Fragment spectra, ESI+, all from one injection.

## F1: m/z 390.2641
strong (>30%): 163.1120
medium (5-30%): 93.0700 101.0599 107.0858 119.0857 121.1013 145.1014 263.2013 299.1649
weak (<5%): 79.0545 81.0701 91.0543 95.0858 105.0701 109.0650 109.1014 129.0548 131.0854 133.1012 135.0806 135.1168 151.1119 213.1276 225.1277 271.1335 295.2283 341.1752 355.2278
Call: Likely formula C23H32O4 ([M+NH4]+, ion C23H36NO4+). Confidence 0.85. Observed at 10.3 min.
Peak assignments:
93.0700 = C7H9+
101.0599 = C5H9O2+
107.0858 = C8H11+
119.0857 = C9H11+
121.1013 = C9H13+
135.0806 = C9H11O+
163.1120 = C11H15O+
263.2013 = C17H27O2+

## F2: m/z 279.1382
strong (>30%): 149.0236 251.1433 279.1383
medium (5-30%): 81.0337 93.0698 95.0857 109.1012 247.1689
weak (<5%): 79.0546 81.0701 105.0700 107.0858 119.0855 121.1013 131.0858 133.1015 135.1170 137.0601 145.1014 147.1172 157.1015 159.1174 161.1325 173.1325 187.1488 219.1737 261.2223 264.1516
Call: Tentative composition C19H19O2+. Observed at 10.6 min.

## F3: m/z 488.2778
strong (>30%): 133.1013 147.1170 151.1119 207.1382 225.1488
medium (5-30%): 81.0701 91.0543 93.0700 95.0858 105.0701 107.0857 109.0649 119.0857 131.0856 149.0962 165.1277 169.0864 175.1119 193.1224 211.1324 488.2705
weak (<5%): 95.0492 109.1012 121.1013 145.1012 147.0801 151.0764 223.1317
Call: Small ions: 169.0864 C9H13O3+, 165.1277 C11H17O+, 151.1119 C10H15O+, 147.1170 C11H15+, 119.0857 C9H11+, 109.0649 C7H9O+, 107.0857 C8H11+, 105.0701 C8H9+, 95.0858 C7H11+, 93.0700 C7H9+, 91.0543 C7H7+, 81.0701 C6H9+. Candidate ion formulas, none certain: C24H43NO7P+ 0.32. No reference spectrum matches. Observed at 10.4 min.

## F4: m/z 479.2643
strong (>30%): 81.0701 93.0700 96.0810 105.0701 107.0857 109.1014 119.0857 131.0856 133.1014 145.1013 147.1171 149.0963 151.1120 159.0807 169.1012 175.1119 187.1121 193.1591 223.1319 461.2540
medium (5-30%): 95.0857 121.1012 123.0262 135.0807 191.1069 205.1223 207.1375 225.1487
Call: Likely formula C26H38O8 ([M+H]+, ion C26H39O8+). Confidence 0.82. Observed at 10.3 min.
Peak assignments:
81.0701 = C6H9+
93.0700 = C7H9+
95.0857 = C7H11+
105.0701 = C8H9+
107.0857 = C8H11+
109.1014 = C8H13+
119.0857 = C9H11+
121.1012 = C9H13+
135.0807 = C9H11O+
147.1171 = C11H15+
151.1120 = C10H15O+
159.0807 = C11H11O+
169.1012 = C13H13+
175.1119 = C12H15O+
187.1121 = C13H15O+
191.1069 = C12H15O2+
193.1591 = C13H21O+
205.1223 = C13H17O2+
207.1375 = C13H19O2+
225.1487 = C13H21O3+
461.2540 = C26H37O7+

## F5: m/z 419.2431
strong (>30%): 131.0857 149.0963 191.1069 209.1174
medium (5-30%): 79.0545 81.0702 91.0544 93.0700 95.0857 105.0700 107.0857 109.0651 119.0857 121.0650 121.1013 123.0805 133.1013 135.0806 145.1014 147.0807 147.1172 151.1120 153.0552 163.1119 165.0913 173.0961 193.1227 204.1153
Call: Likely formula C24H34O6 ([M+H]+, ion C24H35O6+). Confidence 0.85. Observed at 9.4 min.
Peak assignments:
79.0545 = C6H7+
81.0702 = C6H9+
91.0544 = C7H7+
93.0700 = C7H9+
95.0857 = C7H11+
105.0700 = C8H9+
107.0857 = C8H11+
109.0651 = C7H9O+
119.0857 = C9H11+
121.0650 = C8H9O+
121.1013 = C9H13+
123.0805 = C8H11O+
135.0806 = C9H11O+
147.0807 = C10H11O+
147.1172 = C11H15+
151.1120 = C10H15O+
153.0552 = C8H9O3+
163.1119 = C11H15O+
165.0913 = C10H13O2+
173.0961 = C12H13O+
191.1069 = C12H15O2+
193.1227 = C12H17O2+
204.1153 = C13H16O2+•
209.1174 = C12H17O3+

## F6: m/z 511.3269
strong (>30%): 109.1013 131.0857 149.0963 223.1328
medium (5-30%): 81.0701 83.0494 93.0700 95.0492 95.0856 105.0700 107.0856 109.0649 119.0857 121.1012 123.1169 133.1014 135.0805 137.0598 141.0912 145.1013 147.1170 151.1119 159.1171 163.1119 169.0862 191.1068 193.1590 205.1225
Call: Likely formula C28H46O8 ([M+H]+, ion C28H47O8+). Confidence 0.90. Observed at 10.5 min.
Peak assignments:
81.0701 = C6H9+
83.0494 = C5H7O+
93.0700 = C7H9+
95.0492 = C6H7O+
95.0856 = C7H11+
105.0700 = C8H9+
107.0856 = C8H11+
109.0649 = C7H9O+
109.1013 = C8H13+
119.0857 = C9H11+
121.1012 = C9H13+
123.1169 = C9H15+
135.0805 = C9H11O+
137.0598 = C8H9O2+
141.0912 = C8H13O2+
147.1170 = C11H15+
151.1119 = C10H15O+
159.1171 = C12H15+
163.1119 = C11H15O+
169.0862 = C9H13O3+
191.1068 = C12H15O2+
193.1590 = C13H21O+
205.1225 = C13H17O2+
223.1328 = C13H19O3+

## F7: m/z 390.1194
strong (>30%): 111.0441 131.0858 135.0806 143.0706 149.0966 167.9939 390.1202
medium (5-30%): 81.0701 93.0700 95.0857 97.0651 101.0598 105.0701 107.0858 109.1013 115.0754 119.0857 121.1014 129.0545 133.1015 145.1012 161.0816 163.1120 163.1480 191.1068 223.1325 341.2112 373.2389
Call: Small ions: 163.1480 C12H19+, 163.1120 C11H15O+, 143.0706 C7H11O3+, 135.0806 C9H11O+, 129.0545 C6H9O3+, 121.1014 C9H13+, 119.0857 C9H11+, 115.0754 C6H11O2+, 111.0441 C6H7O2+, 109.1013 C8H13+, 107.0858 C8H11+, 105.0701 C8H9+, 101.0598 C5H9O2+, 97.0651 C6H9O+, 95.0857 C7H11+, 93.0700 C7H9+, 81.0701 C6H9+. Candidate ion formulas, none certain: C20H24NO3S2+ 0.27; C19H20NO8+ 0.15. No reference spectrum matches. Observed at 10.7 min.

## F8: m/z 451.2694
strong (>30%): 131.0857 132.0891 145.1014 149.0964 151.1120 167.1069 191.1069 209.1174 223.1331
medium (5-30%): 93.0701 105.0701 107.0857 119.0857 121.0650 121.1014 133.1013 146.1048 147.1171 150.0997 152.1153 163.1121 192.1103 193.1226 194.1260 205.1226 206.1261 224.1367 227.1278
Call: Likely formula C25H38O7 ([M+H]+, ion C25H39O7+). Confidence 0.85. Observed at 10.0 min.
Peak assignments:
93.0701 = C7H9+
105.0701 = C8H9+
107.0857 = C8H11+
119.0857 = C9H11+
121.0650 = C8H9O+
121.1014 = C9H13+
147.1171 = C11H15+
151.1120 = C10H15O+
163.1121 = C11H15O+
167.1069 = C10H15O2+
191.1069 = C12H15O2+
193.1226 = C12H17O2+
205.1226 = C13H17O2+
209.1174 = C12H17O3+
223.1331 = C13H19O3+
227.1278 = C12H19O4+

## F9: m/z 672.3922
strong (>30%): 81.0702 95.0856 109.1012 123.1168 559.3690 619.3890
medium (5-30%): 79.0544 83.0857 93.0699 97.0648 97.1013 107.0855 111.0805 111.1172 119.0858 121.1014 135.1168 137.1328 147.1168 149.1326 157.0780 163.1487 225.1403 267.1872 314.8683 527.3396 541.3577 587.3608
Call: Small ions: 163.1487 C12H19+, 149.1326 C11H17+, 147.1168 C11H15+, 137.1328 C10H17+, 135.1168 C10H15+, 123.1168 C9H15+, 121.1014 C9H13+, 119.0858 C9H11+, 111.1172 C8H15+, 111.0805 C7H11O+, 109.1012 C8H13+, 107.0855 C8H11+, 97.1013 C7H13+, 97.0648 C6H9O+, 95.0856 C7H11+, 93.0699 C7H9+, 83.0857 C6H11+, 81.0702 C6H9+, 79.0544 C6H7+. No confident formula. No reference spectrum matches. Observed at 12.9 min.

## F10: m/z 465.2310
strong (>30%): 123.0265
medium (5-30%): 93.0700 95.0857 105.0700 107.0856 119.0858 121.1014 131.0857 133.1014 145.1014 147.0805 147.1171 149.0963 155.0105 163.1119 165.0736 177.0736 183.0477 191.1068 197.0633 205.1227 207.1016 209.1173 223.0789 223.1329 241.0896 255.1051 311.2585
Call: Tentative composition C25H37O6S+. Confidence 0.67. Observed at 10.1 min.
Peak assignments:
93.0700 = C7H9+
95.0857 = C7H11+
105.0700 = C8H9+
107.0856 = C8H11+
119.0858 = C9H11+
121.1014 = C9H13+
123.0265 = C7H7S+
147.0805 = C10H11O+
147.1171 = C11H15+
163.1119 = C11H15O+
165.0736 = C10H13S+
177.0736 = C11H13S+
183.0477 = C9H11O2S+
191.1068 = C12H15O2+
197.0633 = C10H13O2S+
205.1227 = C13H17O2+
207.1016 = C12H15O3+
209.1173 = C12H17O3+
223.0789 = C12H15O2S+
223.1329 = C13H19O3+
241.0896 = C12H17O3S+
255.1051 = C13H19O3S+

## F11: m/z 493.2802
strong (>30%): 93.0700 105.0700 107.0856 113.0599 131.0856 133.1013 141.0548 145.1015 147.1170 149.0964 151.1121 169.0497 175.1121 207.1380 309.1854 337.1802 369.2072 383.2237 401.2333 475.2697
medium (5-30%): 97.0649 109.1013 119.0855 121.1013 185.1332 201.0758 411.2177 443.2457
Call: Likely formula C27H40O8 ([M+H]+, ion C27H41O8+). Confidence 0.85. Observed at 10.2 min.
Peak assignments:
93.0700 = C7H9+
97.0649 = C6H9O+
105.0700 = C8H9+
107.0856 = C8H11+
109.1013 = C8H13+
113.0599 = C6H9O2+
119.0855 = C9H11+
121.1013 = C9H13+
141.0548 = C7H9O3+
147.1170 = C11H15+
151.1121 = C10H15O+
169.0497 = C8H9O4+
175.1121 = C12H15O+
185.1332 = C14H17+
201.0758 = C9H13O5+
207.1380 = C13H19O2+
401.2333 = C24H33O5+
411.2177 = C25H31O5+
475.2697 = C27H39O7+

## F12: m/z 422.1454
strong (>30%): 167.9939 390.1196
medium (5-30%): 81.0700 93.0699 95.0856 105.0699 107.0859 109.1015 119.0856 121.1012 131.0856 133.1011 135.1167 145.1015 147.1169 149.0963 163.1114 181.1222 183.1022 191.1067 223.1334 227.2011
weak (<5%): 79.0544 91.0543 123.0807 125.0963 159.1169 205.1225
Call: Tentative composition C21H28NO4S2+. Confidence 0.53. Observed at 10.8 min.
Peak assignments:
79.0544 = C6H7+
81.0700 = C6H9+
91.0543 = C7H7+
93.0699 = C7H9+
95.0856 = C7H11+
105.0699 = C8H9+
107.0859 = C8H11+
109.1015 = C8H13+
119.0856 = C9H11+
121.1012 = C9H13+
123.0807 = C8H11O+
125.0963 = C8H13O+
135.1167 = C10H15+
147.1169 = C11H15+
159.1169 = C12H15+
163.1114 = C11H15O+
167.9939 = C7H6NS2+
181.1222 = C11H17O2+
183.1022 = C10H15O3+
191.1067 = C12H15O2+
205.1225 = C13H17O2+
223.1334 = C13H19O3+
390.1196 = C20H24NO3S2+

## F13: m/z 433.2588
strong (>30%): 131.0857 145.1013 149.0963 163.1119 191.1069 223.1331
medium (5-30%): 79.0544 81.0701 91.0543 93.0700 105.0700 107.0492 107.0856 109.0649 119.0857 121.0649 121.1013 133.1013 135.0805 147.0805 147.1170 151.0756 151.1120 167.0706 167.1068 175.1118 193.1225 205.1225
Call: Likely formula C25H36O6 ([M+H]+, ion C25H37O6+). Confidence 0.87. Observed at 9.7 min.
Peak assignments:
79.0544 = C6H7+
81.0701 = C6H9+
91.0543 = C7H7+
93.0700 = C7H9+
105.0700 = C8H9+
107.0492 = C7H7O+
107.0856 = C8H11+
109.0649 = C7H9O+
119.0857 = C9H11+
121.0649 = C8H9O+
121.1013 = C9H13+
135.0805 = C9H11O+
147.0805 = C10H11O+
147.1170 = C11H15+
151.0756 = C9H11O2+
151.1120 = C10H15O+
163.1119 = C11H15O+
167.0706 = C9H11O3+
167.1068 = C10H15O2+
175.1118 = C12H15O+
191.1069 = C12H15O2+
193.1225 = C12H17O2+
205.1225 = C13H17O2+
223.1331 = C13H19O3+

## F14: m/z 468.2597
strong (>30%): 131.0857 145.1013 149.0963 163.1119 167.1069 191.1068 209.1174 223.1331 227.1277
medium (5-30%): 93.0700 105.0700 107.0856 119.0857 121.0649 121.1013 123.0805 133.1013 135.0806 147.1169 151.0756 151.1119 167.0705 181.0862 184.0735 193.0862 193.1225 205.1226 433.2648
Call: Likely formula C24H34O8 ([M+NH4]+, ion C24H38NO8+). A better scan would help confirm this. Confidence 0.90. Observed at 9.6 min.
Peak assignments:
93.0700 = C7H9+
105.0700 = C8H9+
107.0856 = C8H11+
119.0857 = C9H11+
121.0649 = C8H9O+
121.1013 = C9H13+
123.0805 = C8H11O+
135.0806 = C9H11O+
147.1169 = C11H15+
151.0756 = C9H11O2+
151.1119 = C10H15O+
163.1119 = C11H15O+
167.0705 = C9H11O3+
167.1069 = C10H15O2+
181.0862 = C10H13O3+
184.0735 = C9H12O4+•
191.1068 = C12H15O2+
193.0862 = C11H13O3+
193.1225 = C12H17O2+
205.1226 = C13H17O2+
209.1174 = C12H17O3+
223.1331 = C13H19O3+
227.1277 = C12H19O4+

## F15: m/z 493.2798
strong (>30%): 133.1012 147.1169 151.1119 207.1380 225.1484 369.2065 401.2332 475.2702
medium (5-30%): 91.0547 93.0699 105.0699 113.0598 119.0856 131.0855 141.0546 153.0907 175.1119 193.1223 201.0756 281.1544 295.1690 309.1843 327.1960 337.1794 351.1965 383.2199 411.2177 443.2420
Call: Likely formula C27H40O8 ([M+H]+, ion C27H41O8+). Confidence 0.87. Observed at 10.7 min.
Peak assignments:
91.0547 = C7H7+
93.0699 = C7H9+
105.0699 = C8H9+
113.0598 = C6H9O2+
119.0856 = C9H11+
141.0546 = C7H9O3+
147.1169 = C11H15+
151.1119 = C10H15O+
153.0907 = C9H13O2+
175.1119 = C12H15O+
193.1223 = C12H17O2+
201.0756 = C9H13O5+
207.1380 = C13H19O2+
225.1484 = C13H21O3+
327.1960 = C21H27O3+
401.2332 = C24H33O5+
411.2177 = C25H31O5+
443.2420 = C26H35O6+
475.2702 = C27H39O7+

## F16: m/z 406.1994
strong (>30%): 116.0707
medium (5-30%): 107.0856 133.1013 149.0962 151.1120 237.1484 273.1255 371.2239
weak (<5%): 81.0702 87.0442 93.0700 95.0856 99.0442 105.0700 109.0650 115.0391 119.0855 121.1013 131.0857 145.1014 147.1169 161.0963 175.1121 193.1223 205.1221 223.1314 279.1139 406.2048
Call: Small ions: 151.1120 C10H15O+, 116.0707 C5H10NO2+, 107.0856 C8H11+. Candidate ion formulas, none certain: C18H33NO7P+ 0.15. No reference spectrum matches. Observed at 9.6 min.

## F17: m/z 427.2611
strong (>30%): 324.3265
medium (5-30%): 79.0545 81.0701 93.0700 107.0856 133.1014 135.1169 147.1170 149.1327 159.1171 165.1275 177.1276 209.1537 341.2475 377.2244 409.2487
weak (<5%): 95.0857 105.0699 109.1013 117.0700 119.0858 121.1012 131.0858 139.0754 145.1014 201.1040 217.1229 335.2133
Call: Small ions: 165.1275 C11H17O+, 159.1171 C12H15+, 149.1327 C11H17+, 147.1170 C11H15+, 135.1169 C10H15+, 107.0856 C8H11+, 93.0700 C7H9+, 81.0701 C6H9+, 79.0545 C6H7+. No confident formula. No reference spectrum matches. Observed at 10.4 min.

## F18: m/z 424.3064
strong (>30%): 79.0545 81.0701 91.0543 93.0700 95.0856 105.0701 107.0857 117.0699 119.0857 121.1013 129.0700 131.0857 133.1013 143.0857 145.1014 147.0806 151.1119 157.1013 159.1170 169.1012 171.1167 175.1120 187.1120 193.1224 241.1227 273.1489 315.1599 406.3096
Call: Tentative composition C24H42NO5+. Confidence 0.85. Observed at 10.1 min.
Peak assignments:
79.0545 = C6H7+
81.0701 = C6H9+
91.0543 = C7H7+
93.0700 = C7H9+
95.0856 = C7H11+
105.0701 = C8H9+
107.0857 = C8H11+
117.0699 = C9H9+
119.0857 = C9H11+
121.1013 = C9H13+
129.0700 = C10H9+
143.0857 = C11H11+
147.0806 = C10H11O+
151.1119 = C10H15O+
157.1013 = C12H13+
159.1170 = C12H15+
169.1012 = C13H13+
171.1167 = C13H15+
175.1120 = C12H15O+
187.1120 = C13H15O+
193.1224 = C12H17O2+

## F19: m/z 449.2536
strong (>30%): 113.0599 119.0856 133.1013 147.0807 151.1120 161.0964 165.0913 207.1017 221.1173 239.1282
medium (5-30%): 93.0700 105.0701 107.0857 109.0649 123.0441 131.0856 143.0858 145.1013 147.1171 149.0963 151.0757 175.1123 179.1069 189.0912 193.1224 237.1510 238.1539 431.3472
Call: Tentative composition C25H37O7+. Confidence 0.86. Observed at 9.8 min.
Peak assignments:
93.0700 = C7H9+
105.0701 = C8H9+
107.0857 = C8H11+
109.0649 = C7H9O+
113.0599 = C6H9O2+
119.0856 = C9H11+
123.0441 = C7H7O2+
143.0858 = C11H11+
147.0807 = C10H11O+
147.1171 = C11H15+
151.0757 = C9H11O2+
151.1120 = C10H15O+
161.0964 = C11H13O+
165.0913 = C10H13O2+
175.1123 = C12H15O+
179.1069 = C11H15O2+
189.0912 = C12H13O2+
193.1224 = C12H17O2+
207.1017 = C12H15O3+
221.1173 = C13H17O3+
239.1282 = C13H19O4+

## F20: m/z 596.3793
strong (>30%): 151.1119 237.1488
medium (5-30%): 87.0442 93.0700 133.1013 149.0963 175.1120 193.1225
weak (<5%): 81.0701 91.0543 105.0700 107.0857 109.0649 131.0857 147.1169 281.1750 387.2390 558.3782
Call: [M+NH4]+ of C32H50O9; a weak lead is CCC=CCC1C(=O)CCC1CC(=O)OCCOCCOCCOCCOC(=O)CC1CCC(=O)C1CC=CCC or something close to it. Confidence 0.51. Observed at 10.3 min.
Chance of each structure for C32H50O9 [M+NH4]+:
23% CCC=CCC1C(=O)CCC1CC(=O)OCCOCCOCCOCCOC(=O)CC1CCC(=O)C1CC=CCC
77% something else
Peak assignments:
87.0442 = C4H7O2+
93.0700 = C7H9+
107.0857 = C8H11+
147.1169 = C11H15+
151.1119 = C10H15O+
175.1120 = C12H15O+
193.1225 = C12H17O2+
237.1488 = C14H21O3+

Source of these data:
Source given for the study: Ocean Environmental Samples
MS platform: Q Exactive
Run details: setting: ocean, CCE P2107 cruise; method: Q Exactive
Study: 220420 CCEP2107JA EnvMetabOrbi
